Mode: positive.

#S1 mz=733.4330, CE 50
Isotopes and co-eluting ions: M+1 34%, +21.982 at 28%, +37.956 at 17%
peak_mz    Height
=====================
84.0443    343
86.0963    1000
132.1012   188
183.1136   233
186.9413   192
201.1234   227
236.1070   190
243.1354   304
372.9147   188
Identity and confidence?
Low-mass fragments fit 86.0963 C5H12N+, 84.0443 C4H6NO+. Often a marker: 86.0963 (leucine or isoleucine immonium), 84.0443 (glutamate or glutamine fragment); isomers are possible. Retention time: 6.3 min.

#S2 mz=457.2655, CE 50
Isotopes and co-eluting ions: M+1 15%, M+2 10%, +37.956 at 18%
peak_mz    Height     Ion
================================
55.0543    80         C4H7+
69.0700    47         C5H9+
70.0650    1000       C4H8N+
72.0807    616        C4H10N+
84.0443    194        C4H6NO+
86.0964    325        C5H12N+
98.0965    120        C6H12N+
102.0550   81         C4H8NO2+
112.1118   148        C7H14N+
116.0707   176        C5H10NO2+
175.1194   43         C6H15N4O2+
181.0976   68         C9H13N2O2+
197.1290   64         C10H17N2O2+
199.1088   48
209.0932   58
215.1393   208        C10H19N2O3+
243.1339   61         C11H19N2O4+
413.2859   45
Which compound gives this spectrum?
Ion C21H37N4O7+, likely [M+H]+ of C21H36N4O7; structure open. Confidence 0.89. Retention time: 6.2 min.

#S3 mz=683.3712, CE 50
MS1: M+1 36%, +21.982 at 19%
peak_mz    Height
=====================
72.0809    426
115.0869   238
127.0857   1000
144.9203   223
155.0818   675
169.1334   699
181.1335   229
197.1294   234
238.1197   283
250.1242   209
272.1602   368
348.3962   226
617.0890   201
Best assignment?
Low-mass fragments fit 169.1334 C9H17N2O+, 155.0818 C7H11N2O2+, 115.0869 C5H11N2O+, 72.0809 C4H10N+. Retention time: 6.2 min.

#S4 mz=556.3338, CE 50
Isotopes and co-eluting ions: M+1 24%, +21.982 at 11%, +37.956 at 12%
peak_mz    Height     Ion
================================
70.0650    1000       C4H8N+
71.0684    51
72.0808    52         C4H10N+
78.1021    28
86.0964    169        C5H12N+
95.0549    23
120.0807   39
122.8757   25
136.0756   53         C8H10NO+
185.1626   28
201.1227   59         C9H17N2O3+
213.0871   105        C9H13N2O4+
231.0975   36
245.1141   42
246.1188   34
247.1286   94         C10H19N2O5+
344.1827   120        C17H28O7+•
483.4882   26
What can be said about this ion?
Ion C26H46N5O8+, likely [M+H]+ of C26H45N5O8; structure open. Confidence 0.89. Retention time: 6.2 min.

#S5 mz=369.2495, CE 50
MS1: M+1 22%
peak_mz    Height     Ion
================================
70.0650    1000       C4H8N+
84.0808    379        C5H10N+
86.0966    200        C5H12N+
98.0966    177        C6H12N+
130.0866   78         C6H12NO2+
167.1548   82         C10H19N2+
183.1497   201        C10H19N2O+ (loss of C8H14N2O3)
195.1502   131
Which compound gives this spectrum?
Best ion formula, uncertain: C18H33N4O4+. Confidence 0.65. Retention time: 6.2 min.

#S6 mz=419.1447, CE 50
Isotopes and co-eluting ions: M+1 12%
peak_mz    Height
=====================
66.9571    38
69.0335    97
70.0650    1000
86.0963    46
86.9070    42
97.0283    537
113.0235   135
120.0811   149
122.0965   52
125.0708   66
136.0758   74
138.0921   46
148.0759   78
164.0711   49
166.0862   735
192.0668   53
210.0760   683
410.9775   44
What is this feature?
The ion at 210.0760 would be the monomer if this is a proton-bound dimer. Candidate ion formulas, none certain: C20H23N2O8+ 0.84. If right, neutral C20H22N2O8, [M+H]+. If C20H23N2O8+: main product ions: 210.0760 C10H12NO4+, 166.0862 C9H12NO2+, 164.0711 C9H10NO2+, 148.0759 C9H10NO+, 138.0921 C8H12NO+, 136.0758 C8H10NO+, 125.0708 C6H9N2O+, 122.0965 C8H12N+, 120.0811 C8H10N+, 113.0235 C5H5O3+, 97.0283 C5H5O2+, 86.0963 C5H12N+, 70.0650 C4H8N+, 69.0335 C4H5O+. Retention time: 6.2 min.

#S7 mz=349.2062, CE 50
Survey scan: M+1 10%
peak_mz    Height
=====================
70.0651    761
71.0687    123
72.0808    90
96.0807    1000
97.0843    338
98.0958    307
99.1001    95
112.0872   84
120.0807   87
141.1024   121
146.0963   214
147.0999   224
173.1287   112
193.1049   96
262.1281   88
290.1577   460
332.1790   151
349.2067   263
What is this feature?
The ion is C17H26N5O3+. What was isolated is the M+1 isotope of that ion. Confidence 0.91. Retention time: 6.2 min.

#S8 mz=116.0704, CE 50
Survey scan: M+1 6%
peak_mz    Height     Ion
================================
70.0651    1000       C4H8N+ pyrrolinium (proline/pyrrolidine immonium)
116.0706   199        C5H10NO2+ precursor
What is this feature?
[M+H]+ of C5H9NO2, probably Proline, O=C(O)C1CCCN1. A better scan would help confirm this. Confidence 0.84. Retention time: 6.3 min.
Structure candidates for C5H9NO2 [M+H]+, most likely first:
  Proline, O=C(O)C1CCCN1: 84%
  other: 16%

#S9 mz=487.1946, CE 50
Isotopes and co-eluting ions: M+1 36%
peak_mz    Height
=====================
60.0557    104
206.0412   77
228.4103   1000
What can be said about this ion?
The ion is C22H32KN4O6+. Another ion of the same compound would help confirm this. Some main peaks are unassigned, so the spectrum may be mixed. Retention time: 6.3 min.

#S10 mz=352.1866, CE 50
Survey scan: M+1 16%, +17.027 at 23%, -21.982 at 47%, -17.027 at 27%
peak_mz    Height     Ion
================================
52.9396    194
70.0647    179        C4H8N+
72.0808    224        C4H10N+
74.0601    193        C3H8NO+
86.0965    409        C5H12N+
136.0759   1000       C8H10NO+
173.1293   173        C8H17N2O2+ (loss of C9H9NO3)
Annotation?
Ion C17H26N3O5+, likely [M+H]+ of C17H25N3O5; structure open. Confidence 0.96. Retention time: 6.2 min.
Structure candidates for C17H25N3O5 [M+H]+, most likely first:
  Tyr-Leu-Gly, CC(C)CC(NC(=O)C(N)Cc1ccc(O)cc1)C(=O)NCC(=O)O: 6%
  Tyr-Ala-Val, CC(NC(=O)C(N)Cc1ccc(O)cc1)C(=O)NC(C(=O)O)C(C)C: 4%
  other: 90%

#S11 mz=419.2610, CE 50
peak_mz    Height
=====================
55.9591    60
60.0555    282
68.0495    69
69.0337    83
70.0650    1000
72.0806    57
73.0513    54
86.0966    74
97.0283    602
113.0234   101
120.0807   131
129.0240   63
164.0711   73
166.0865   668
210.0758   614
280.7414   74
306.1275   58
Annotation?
Low-mass fragments fit 166.0865 C9H12NO2+, 120.0807 C8H10N+, 113.0234 C5H5O3+, 97.0283 C5H5O2+, 86.0966 C5H12N+, 72.0806 C4H10N+, 70.0650 C4H8N+, 69.0337 C4H5O+, 68.0495 C4H6N+. Often a marker: 70.0650 (proline immonium); isomers are possible. The spectrum may be mixed. Retention time: 6.2 min.

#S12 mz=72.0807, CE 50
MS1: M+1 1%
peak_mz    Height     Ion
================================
53.0385    21
55.0542    1000       C4H7+ (loss of NH3)
57.0572    152
72.0807    970        C4H10N+ precursor
What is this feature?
The ion is C4H10N+. Confidence 1.00. Retention time: 6.2 min.

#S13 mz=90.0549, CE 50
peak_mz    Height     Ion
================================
44.0494    1000       C2H6N+ (loss of CH2O2)
44.5884    35
66.8199    42
90.0550    54         C3H8NO2+ precursor
Annotation?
Ion C3H8NO2+, likely [M+H]+ of C3H7NO2; structure open. A better scan would help confirm this. Confidence 0.78. Retention time: 6.2 min.
Structure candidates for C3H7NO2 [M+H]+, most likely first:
  Alanine, CC(N)C(=O)O: 31%
  beta-Alanine, NCCC(=O)O: 3%
  Sarcosine, CNCC(=O)O: 3%
  other: 63%

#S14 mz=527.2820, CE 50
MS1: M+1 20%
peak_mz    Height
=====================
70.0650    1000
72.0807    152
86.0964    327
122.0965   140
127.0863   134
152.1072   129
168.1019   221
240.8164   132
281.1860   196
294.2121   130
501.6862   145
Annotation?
Low-mass fragments fit 168.1019 C9H14NO2+, 152.1072 C9H14NO+, 127.0863 C6H11N2O+, 122.0965 C8H12N+, 86.0964 C5H12N+, 72.0807 C4H10N+, 70.0650 C4H8N+. Often a marker: 86.0964 (leucine or isoleucine immonium), 70.0650 (proline immonium); isomers are possible. Candidate ion formulas, none certain: C23H39N6O8+ 0.25. Retention time: 6.2 min.

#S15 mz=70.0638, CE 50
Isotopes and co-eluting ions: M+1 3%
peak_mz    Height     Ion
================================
41.0385    7          C3H5+ (loss of CH3N)
43.0541    13         C3H7+ (loss of HCN)
68.0496    9
70.0650    1000       C4H8N+ precursor
Which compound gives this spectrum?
Best ion formula, uncertain: C4H8N+. Confidence 0.88. Retention time: 6.2 min.

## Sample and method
MS platform: Thermo Orbitrap Exploris 240
Sample: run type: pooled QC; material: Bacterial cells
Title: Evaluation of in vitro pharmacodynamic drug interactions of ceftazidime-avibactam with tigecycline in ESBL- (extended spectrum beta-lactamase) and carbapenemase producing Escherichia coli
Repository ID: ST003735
